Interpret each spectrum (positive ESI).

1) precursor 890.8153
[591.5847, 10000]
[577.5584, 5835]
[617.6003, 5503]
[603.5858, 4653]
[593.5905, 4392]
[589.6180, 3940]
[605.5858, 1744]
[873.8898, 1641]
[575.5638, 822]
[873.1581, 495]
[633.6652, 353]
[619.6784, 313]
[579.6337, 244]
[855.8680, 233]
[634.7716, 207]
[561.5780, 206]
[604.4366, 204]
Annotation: Best ion formula, uncertain: C56H108NO6+. Retention 28.7 min.

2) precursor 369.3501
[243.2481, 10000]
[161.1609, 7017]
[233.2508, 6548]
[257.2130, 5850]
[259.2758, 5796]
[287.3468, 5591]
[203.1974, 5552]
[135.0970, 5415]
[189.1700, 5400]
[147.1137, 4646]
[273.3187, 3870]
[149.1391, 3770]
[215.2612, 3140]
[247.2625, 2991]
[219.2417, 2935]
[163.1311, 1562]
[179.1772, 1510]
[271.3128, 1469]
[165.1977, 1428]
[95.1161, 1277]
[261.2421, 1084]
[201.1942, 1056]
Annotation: Best ion formula, uncertain: C27H45+. This scan alone may not settle the call. Much of the strong signal is not assigned to this ion. Retention 28.7 min.

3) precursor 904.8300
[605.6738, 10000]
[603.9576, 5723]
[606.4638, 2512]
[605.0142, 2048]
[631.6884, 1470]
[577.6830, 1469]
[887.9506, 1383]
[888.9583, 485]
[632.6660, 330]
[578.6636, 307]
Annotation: Best ion formula, uncertain: C57H110NO6+. Retention 28.7 min.

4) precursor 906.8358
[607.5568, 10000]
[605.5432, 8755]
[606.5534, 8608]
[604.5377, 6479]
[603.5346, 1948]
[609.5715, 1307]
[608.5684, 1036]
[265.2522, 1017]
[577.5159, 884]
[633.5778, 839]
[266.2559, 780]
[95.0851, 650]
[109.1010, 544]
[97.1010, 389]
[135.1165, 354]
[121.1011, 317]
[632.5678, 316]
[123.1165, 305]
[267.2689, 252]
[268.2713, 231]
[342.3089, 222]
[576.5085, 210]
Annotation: The ion is C57H110NO6+. What was isolated is the M+2 isotope of that ion. Retention 28.9 min.

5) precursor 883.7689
[599.6014, 10000]
[627.6050, 9581]
[601.5924, 7245] = C41H77O2+
[579.6135, 1034]
[577.6140, 954]
[605.6384, 883]
[581.5964, 861]
[580.5792, 854]
[582.6299, 729]
[608.6461, 685]
[609.6543, 601] = C41H85O2+
[600.6592, 544]
[583.6527, 433]
[607.6353, 411] = C41H83O2+
Annotation: The ion is C55H104NaO6+. This scan alone may not settle the call. (p = 0.97). Retention 28.8 min.

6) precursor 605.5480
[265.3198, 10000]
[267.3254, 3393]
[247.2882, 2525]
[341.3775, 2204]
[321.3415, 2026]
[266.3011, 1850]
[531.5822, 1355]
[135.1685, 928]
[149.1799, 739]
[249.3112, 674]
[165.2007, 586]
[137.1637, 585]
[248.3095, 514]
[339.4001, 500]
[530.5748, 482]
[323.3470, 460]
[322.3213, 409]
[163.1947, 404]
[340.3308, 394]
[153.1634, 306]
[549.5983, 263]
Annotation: Best ion formula, uncertain: C39H73O4+. This scan alone may not settle the call. Retention 28.8 min.

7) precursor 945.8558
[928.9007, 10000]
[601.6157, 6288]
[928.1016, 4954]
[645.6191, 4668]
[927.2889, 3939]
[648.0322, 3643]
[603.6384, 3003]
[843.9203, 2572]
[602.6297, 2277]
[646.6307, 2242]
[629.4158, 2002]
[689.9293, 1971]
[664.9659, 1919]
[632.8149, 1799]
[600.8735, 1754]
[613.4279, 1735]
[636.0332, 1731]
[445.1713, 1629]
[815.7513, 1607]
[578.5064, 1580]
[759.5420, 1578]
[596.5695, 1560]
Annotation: Best ion formula, uncertain: C59H113N2O6+. This ion alone may not settle the call. Retention 28.8 min.

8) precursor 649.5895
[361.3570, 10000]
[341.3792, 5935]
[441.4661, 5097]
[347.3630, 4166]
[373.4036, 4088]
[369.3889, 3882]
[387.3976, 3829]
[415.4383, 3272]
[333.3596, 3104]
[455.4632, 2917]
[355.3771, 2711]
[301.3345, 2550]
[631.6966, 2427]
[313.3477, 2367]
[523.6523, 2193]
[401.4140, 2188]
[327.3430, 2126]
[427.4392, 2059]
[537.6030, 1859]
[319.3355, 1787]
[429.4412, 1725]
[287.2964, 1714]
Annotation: Best ion formula, uncertain: C45H77O2+. This scan alone may not settle the call. Much of the strong signal is not assigned to this ion. Retention 28.7 min.

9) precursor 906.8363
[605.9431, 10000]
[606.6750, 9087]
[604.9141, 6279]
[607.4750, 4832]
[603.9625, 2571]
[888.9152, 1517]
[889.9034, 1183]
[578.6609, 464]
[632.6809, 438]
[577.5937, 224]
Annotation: Best ion formula, uncertain: C57H110NO6+. What was isolated is the M+2 isotope of that ion. Retention 28.8 min.

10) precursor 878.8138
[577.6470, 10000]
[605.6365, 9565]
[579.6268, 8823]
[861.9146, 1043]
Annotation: Best ion formula, uncertain: C55H108NO6+. Retention 28.9 min.

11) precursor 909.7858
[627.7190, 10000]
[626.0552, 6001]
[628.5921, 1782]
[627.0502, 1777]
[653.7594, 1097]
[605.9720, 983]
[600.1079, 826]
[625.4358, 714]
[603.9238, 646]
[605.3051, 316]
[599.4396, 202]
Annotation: The ion is C57H106NaO6+. This scan alone may not settle the call. Retention 28.7 min.

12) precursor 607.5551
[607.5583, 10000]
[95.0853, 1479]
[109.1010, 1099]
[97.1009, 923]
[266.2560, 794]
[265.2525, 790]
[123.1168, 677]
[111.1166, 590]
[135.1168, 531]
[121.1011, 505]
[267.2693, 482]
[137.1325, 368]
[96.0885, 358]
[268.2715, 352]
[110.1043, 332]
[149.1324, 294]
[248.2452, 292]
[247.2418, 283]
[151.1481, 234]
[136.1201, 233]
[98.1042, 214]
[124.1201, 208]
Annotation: Best ion formula, uncertain: C39H73O4+. What was isolated is the M+2 isotope of that ion. (p = 0.74). Retention 28.8 min.

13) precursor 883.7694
[599.5771, 10000] = C41H75O2+
[627.6223, 9111]
[601.5881, 7058] = C39H78NaO2+
[577.5780, 881]
[605.6081, 815]
[579.6240, 763]
[600.5628, 751]
[628.6422, 452]
Annotation: Ion C55H104NaO6+, likely [M+Na]+ of C55H104O6; structure open. This scan alone may not settle the call. (p = 0.92). Retention 29.0 min.

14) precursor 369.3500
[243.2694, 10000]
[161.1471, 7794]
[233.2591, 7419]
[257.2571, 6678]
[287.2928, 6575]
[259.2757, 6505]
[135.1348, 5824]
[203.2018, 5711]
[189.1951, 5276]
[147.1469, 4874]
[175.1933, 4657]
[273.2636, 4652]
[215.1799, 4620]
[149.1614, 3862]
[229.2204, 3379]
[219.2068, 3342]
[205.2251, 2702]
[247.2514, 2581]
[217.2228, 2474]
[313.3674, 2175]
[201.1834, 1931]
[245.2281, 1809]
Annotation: The ion is C27H45+. This scan alone may not settle the call. Much of the strong signal is not assigned to this ion. Retention 29.0 min.

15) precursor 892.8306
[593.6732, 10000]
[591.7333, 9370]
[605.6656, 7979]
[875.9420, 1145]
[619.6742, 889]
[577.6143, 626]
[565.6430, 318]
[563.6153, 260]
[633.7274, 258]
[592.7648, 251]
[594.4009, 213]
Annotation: The ion is C56H110NO6+. This scan alone may not settle the call. Retention 29.0 min.

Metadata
Sample origin: Homo sapiens
Acquired on: LTQ Velos ETD
Clinical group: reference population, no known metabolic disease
Method: LC-MS/MS lipidomics positive mode
Material: blood plasma
Study: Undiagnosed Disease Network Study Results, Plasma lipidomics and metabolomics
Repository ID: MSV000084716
